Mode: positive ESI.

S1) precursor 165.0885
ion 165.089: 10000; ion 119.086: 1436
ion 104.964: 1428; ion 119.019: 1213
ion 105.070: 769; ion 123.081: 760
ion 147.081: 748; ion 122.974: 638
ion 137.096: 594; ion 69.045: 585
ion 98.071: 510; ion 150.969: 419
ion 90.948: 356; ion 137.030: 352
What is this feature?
Tentative composition C6H9N6+. This spectrum alone may not be enough to confirm it. Retention time: 13.1 min.

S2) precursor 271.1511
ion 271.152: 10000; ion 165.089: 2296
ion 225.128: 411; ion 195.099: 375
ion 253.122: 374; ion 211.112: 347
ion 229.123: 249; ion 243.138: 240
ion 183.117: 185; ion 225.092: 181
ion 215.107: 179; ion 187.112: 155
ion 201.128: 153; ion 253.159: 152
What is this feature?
No confident formula. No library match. Retention time: 13.1 min.

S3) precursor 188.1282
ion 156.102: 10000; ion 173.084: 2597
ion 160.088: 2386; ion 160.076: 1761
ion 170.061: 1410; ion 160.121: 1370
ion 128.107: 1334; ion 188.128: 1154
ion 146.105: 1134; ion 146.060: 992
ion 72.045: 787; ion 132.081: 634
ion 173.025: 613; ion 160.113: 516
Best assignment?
Tentative composition C9H18NO3+. Estimated probability 0.58. Retention time: 13.1 min.
Peak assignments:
m/z 188.128 C9H18NO3+ precursor
m/z 156.102 C8H14NO2+ (loss of CH4O)
m/z 128.107 C7H14NO+ (loss of C2H4O2)
m/z 72.045 C3H6NO+ (loss of C6H12O2)

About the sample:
Acquired on: Q Exactive HF
Study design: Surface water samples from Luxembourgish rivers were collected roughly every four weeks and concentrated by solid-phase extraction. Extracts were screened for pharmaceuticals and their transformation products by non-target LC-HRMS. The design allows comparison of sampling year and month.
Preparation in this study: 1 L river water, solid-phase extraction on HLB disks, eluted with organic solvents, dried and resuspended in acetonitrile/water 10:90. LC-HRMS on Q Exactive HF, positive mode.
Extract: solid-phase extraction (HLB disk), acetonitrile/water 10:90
Setting: river, Luxembourg monitoring
Material: river surface water
Method: LC-HRMS Q Exactive HF, positive mode
Study: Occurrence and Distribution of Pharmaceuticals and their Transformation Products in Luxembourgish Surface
